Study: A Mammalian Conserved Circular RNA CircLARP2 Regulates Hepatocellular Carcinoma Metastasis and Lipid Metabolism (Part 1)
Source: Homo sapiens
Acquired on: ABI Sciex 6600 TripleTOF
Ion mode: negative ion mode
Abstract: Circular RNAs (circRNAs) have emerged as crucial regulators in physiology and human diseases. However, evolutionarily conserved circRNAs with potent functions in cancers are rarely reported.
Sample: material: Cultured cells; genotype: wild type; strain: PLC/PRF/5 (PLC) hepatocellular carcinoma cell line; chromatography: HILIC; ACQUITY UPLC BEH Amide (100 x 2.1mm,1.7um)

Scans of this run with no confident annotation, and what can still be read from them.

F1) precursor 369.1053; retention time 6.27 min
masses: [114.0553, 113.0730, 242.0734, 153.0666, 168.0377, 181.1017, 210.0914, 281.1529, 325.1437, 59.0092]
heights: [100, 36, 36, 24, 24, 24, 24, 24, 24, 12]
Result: Best ion formula, uncertain: C12H16F3N4O6-. Another ion of the same compound would help confirm this. (p = 0.71) The spectrum may be mixed.
Fragment ions: 114.0553 = C5H8NO2- | 113.0730 = C5H9N2O-

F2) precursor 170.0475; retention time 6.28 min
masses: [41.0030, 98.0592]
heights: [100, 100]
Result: Best ion formula, uncertain: C7H8NO4-. Possibly formed in the source. (p = 0.90).
Fragment ions: 41.0030 = C2HO- loss of C5H7NO3

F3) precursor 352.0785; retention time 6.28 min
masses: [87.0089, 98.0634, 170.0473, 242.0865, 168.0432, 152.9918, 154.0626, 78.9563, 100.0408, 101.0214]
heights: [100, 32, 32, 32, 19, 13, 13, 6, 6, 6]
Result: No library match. No formula scored well. Small ions: 100.0408 C4H6NO2-, 87.0089 C3H3O3-.

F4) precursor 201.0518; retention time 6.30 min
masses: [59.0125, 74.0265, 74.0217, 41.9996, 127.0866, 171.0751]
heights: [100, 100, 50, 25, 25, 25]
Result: Best ion formula, uncertain: C7H9N2O5-. Another ion of the same compound would help confirm this. Some main peaks are unassigned, so the spectrum may be mixed.

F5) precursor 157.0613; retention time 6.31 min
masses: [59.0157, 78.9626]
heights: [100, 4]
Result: Best ion formula, uncertain: C6H9N2O3-. This scan alone may not settle the call. Some main peaks are unassigned, so the spectrum may be mixed. The spectrum may be mixed.

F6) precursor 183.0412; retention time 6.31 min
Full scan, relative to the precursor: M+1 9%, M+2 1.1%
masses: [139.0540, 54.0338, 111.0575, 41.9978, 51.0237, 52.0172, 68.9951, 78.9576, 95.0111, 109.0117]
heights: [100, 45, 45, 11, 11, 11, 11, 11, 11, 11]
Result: Best ion formula, uncertain: C7H7N2O4-. This scan alone may not settle the call.

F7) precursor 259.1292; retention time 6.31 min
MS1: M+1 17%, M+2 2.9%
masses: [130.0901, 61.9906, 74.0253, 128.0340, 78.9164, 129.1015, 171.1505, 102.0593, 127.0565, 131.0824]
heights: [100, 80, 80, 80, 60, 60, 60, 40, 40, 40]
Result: Best ion formula, uncertain: C11H19N2O5-. This scan alone may not settle the call.

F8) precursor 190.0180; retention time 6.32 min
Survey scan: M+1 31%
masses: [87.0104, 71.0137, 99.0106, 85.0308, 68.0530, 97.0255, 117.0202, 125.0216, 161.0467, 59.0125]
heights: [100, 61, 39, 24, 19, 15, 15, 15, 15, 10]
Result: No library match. No formula scored well. Small ions: 85.0308 C4H5O2-, 71.0137 C3H3O2-, 59.0125 C2H3O2-.

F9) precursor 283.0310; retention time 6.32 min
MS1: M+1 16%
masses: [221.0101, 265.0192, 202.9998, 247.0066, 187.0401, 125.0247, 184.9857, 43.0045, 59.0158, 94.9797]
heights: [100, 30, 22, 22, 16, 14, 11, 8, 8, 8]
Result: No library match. No formula scored well. Precursor loses H2O to 265.0192.

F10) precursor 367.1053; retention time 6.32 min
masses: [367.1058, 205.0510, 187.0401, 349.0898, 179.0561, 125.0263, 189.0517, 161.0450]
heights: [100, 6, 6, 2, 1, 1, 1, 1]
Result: Tentatively CC(=O)OC1C(O)C(CO)OC(O)C1OC(=O)C=Cc1ccc(O)cc1 or a related isomer (C17H20O9, [M-H]-). This scan alone may not settle the call. (p = 0.65).
Fragment ions: 367.1058 = precursor | 349.0898 = C17H17O8- loss of H2O | 205.0510 = C11H9O4- loss of C6H10O5 | 187.0401 = C11H7O3- loss of C6H12O6 | 179.0561 = C6H11O6- loss of C11H8O3 | 161.0450 = C6H9O5-
Possible structures for C17H20O9 [M-H]- (probability): CC(=O)OC1C(O)C(CO)OC(O)C1OC(=O)C=Cc1ccc(O)cc1: 28% | CC(=O)OC1C(O)OC(CO)C(OC(=O)C=Cc2ccc(O)cc2)C1O: 4% | not listed: 68%

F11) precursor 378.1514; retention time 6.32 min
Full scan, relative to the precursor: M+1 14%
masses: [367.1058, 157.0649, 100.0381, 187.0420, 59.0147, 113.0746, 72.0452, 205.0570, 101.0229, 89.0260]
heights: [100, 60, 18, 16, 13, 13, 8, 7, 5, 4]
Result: Best ion formula, uncertain: C14H24N3O9-. Some main peaks are unassigned, so the spectrum may be mixed.

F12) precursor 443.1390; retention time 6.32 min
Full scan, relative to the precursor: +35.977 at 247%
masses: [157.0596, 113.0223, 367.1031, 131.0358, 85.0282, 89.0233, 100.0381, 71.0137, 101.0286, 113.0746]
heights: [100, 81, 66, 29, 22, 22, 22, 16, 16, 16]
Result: Best ion formula, uncertain: C16H27O14-. This scan alone may not settle the call. Some main peaks are unassigned, so the spectrum may be mixed.

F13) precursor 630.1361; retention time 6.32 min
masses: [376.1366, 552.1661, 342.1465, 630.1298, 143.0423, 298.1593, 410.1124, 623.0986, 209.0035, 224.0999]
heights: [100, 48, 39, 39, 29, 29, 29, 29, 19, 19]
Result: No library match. No formula scored well.

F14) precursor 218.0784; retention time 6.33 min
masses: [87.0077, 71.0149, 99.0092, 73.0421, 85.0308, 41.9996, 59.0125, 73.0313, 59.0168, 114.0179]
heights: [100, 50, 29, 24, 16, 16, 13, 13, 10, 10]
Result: Best ion formula, uncertain: C7H12N3O5-. This scan alone may not settle the call. (p = 0.72).
Fragment ions: 99.0092 = C4H3O3- loss of C3H9N3O2 | 87.0077 = C3H3O3- loss of C4H9N3O2 | 85.0308 = C4H5O2- loss of C3H7N3O3 | 73.0421 = C2H5N2O- loss of C5H7NO4 | 71.0149 = C3H3O2- loss of C4H9N3O3 | 41.9996 = CNO- loss of C6H12N2O4
Possible structures for C7H13N3O5 [M-H]- (probability): Ser-Asn, NC(=O)CC(NC(=O)C(N)CO)C(=O)O: 29% | Ser-Gly-Gly, NC(CO)C(=O)NCC(=O)NCC(=O)O: 3% | not listed: 68%

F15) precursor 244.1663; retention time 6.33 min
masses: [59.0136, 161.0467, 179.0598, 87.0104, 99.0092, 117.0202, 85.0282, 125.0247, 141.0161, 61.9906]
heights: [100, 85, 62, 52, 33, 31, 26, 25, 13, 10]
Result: Best ion formula, uncertain: C11H22N3O3-. (p = 0.51).
Fragment ions: 125.0247 = C6H5O3- loss of C5H17N3 | 99.0092 = C4H3O3- loss of C7H19N3 | 59.0136 = C2H3O2- loss of C9H19N3O

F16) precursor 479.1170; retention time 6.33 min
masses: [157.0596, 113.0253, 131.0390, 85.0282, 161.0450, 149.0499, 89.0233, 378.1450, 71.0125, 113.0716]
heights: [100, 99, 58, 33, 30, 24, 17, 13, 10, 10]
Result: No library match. No formula scored well. Small ions: 113.0253 C5H5O3-, 89.0233 C3H5O3-, 71.0125 C3H3O2-. Possible markers: 113.0253 (hexuronic acid or hexose fragment), 89.0233 (lactate).

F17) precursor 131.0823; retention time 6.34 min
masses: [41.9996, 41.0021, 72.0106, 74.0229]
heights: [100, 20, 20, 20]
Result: Ion C5H11N2O2-, likely [M-H]- of C5H12N2O2; structure open. Class: Carboxylic acids and derivatives. (p = 0.83).
Fragment ions: 72.0106 = C2H2NO2- loss of C3H9N | 41.9996 = CNO- loss of C4H11NO | 41.0021 = C2HO- loss of C3H10N2O
Possible structures for C5H12N2O2 [M-H]- (probability): Ornithine, NCCCC(N)C(=O)O: 21% | 2-amino-3-(ethylamino)propanoic acid, CCNCC(N)C(=O)O: 4% | Hydroxyaminovaline, CC(C)C(N)C(=O)NO: 4% | 2,4-diaminopentanoic acid, CC(N)CC(N)C(=O)O: 4% | 2-(2-propan-2-ylhydrazinyl)acetic acid, CC(C)NNCC(=O)O: 3% | not listed: 64%

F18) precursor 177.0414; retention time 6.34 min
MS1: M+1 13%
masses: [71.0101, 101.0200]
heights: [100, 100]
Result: Best ion formula, uncertain: C6H9O6-. Another ion of the same compound would help confirm this. Some main peaks are unassigned, so the spectrum may be mixed.

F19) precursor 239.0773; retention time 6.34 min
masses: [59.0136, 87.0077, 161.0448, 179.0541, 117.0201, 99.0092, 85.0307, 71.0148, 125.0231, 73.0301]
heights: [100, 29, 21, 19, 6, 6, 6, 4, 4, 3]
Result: [M+CH3COO]- of C6H12O6; probably myo-Inositol, OC1C(O)C(O)C(O)C(O)C1O or a near isomer. (p = 0.71).
Fragment ions: 161.0448 = C6H9O5- loss of C2H6O3 | 125.0231 = C6H5O3- loss of C2H10O5 | 117.0201 = C4H5O4- loss of C4H10O4 | 99.0092 = C4H3O3- loss of C4H12O5 | 87.0077 = C3H3O3- loss of C5H12O5 | 85.0307 = C4H5O2- loss of C4H10O6 | 71.0148 = C3H3O2- loss of C5H12O6 | 59.0136 = C2H3O2- loss of C6H12O6
Possible structures for C6H12O6 [M+CH3COO]- (probability): myo-Inositol, OC1C(O)C(O)C(O)C(O)C1O: 71% | not listed: 29%

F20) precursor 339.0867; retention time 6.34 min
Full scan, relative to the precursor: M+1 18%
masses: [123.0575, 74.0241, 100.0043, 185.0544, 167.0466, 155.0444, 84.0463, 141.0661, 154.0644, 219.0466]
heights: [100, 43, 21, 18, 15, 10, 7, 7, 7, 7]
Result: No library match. Ranked ion formulas (unconfirmed): C11H19N2O8S- (93% of fragment height). Small ions: 100.0043 C3H2NO3-, 84.0463 C4H6NO-, 74.0241 C2H4NO2-. Possible markers: 74.0241 (glycinate).

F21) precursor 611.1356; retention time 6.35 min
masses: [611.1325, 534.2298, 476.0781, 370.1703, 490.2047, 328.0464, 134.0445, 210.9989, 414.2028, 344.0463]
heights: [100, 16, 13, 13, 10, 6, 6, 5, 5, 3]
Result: Best ion formula, uncertain: C20H24N10O11P-.

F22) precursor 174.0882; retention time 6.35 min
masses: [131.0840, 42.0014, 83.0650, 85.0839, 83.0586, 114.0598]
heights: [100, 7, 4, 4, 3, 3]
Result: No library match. Ranked ion formulas (unconfirmed): C6H12N3O3- (38% of fragment height).

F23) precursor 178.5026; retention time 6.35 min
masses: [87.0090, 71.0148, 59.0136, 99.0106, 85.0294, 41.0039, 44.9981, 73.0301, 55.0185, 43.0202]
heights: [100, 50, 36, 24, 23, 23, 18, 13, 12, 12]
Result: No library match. No formula scored well.

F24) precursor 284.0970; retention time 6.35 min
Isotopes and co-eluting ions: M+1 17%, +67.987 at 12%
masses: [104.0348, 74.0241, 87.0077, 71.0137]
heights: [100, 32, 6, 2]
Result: Ion C9H18NO9-, likely [M-H]- of C9H19NO9; structure open. Class: Carboxylic acids and derivatives. (p = 0.83).
Fragment ions: 104.0348 = C3H6NO3- loss of C6H12O6 | 87.0077 = C3H3O3- loss of C6H15NO6 | 74.0241 = C2H4NO2-
Possible structures (probability): NC(CO)C(=O)OC(O)C(O)C(O)C(O)C(O)CO as [M-H]- (in silico): 16% | NC(CO)C(=O)OCC(O)C(O)C(O)CO as [M+HCOO]-: 7% | not listed: 77%

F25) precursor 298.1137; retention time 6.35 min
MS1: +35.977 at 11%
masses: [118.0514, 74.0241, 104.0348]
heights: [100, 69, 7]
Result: The ion is C10H20NO9-. This scan alone may not settle the call. (p = 0.97).
Fragment ions: 118.0514 = C4H8NO3- loss of C6H12O6 | 104.0348 = C3H6NO3- loss of C7H14O6 | 74.0241 = C2H4NO2-
Possible structures for C9H19NO7 [M+HCOO]- (probability): CC(O)C(N)C(=O)OCC(O)C(O)C(O)CO (in silico): 14% | not listed: 86%

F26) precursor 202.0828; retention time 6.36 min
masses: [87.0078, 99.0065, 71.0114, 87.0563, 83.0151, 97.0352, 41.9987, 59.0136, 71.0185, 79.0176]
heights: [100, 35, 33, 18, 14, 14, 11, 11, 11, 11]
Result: Ion C7H12N3O4-, likely [M-H]- of C7H13N3O4; structure open. This scan alone may not settle the call. (p = 0.79).
Fragment ions: 87.0563 = C3H7N2O- loss of C4H5NO3 | 87.0078 = C3H3O3- loss of C4H9N3O | 83.0151 = C4H3O2- loss of C3H9N3O2 | 59.0136 = C2H3O2- loss of C5H9N3O2 | 41.9987 = CNO- loss of C6H12N2O3
Possible structures for C7H13N3O4 [M-H]- (probability): ala-asn, CC(N)C(=O)NC(CC(N)=O)C(=O)O: 31% | Ala-Gly-Gly, CC(N)C(=O)NCC(=O)NCC(=O)O: 5% | 4-amino-2-(3-aminopropanoylamino)-4-oxobutanoic acid, NCCC(=O)NC(CC(N)=O)C(=O)O: 3% | not listed: 61%

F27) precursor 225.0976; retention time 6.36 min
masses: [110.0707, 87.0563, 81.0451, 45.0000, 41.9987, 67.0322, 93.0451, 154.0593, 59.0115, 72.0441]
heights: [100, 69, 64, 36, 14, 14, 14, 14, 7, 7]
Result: Ion C9H13N4O3-, likely [M-H]- of C9H14N4O3; structure open.

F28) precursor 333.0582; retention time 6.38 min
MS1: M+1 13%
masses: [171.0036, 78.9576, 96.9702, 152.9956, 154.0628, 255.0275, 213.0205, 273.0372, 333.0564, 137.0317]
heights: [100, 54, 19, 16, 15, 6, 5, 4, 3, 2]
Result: Ion C9H18O11P-, likely [M-H]- of C9H19O11P; structure open. (p = 0.92).
Fragment ions: 333.0564 = precursor | 255.0275 = C7H12O8P- loss of C2H6O3 | 152.9956 = C3H6O5P- loss of C6H12O6 | 96.9702 = H2O4P- | 78.9576 = O3P-
Possible structures for C9H19O11P [M-H]- (probability): Glycerylphosphoinositol, O=P(O)(OCC(O)CO)OC1C(O)C(O)C(O)C(O)C1O: 10% | O=P(O)(OCC(O)CO)OC1OC(CO)C(O)C(O)C1O: 3% | not listed: 87%

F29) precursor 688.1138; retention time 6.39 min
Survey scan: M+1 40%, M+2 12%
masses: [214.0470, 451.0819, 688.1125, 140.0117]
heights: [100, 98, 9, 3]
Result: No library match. Ranked ion formulas (unconfirmed): C30H26NO18- (88% of fragment height); C37H22NO13- (88% of fragment height).

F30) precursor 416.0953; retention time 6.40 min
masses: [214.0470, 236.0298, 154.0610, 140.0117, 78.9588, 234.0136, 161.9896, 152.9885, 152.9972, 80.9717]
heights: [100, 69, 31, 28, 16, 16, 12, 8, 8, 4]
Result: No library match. Ranked ion formulas (unconfirmed): C16H22N3O6S2- (88% of fragment height). Precursor loses C6H12O6 to 236.0298.
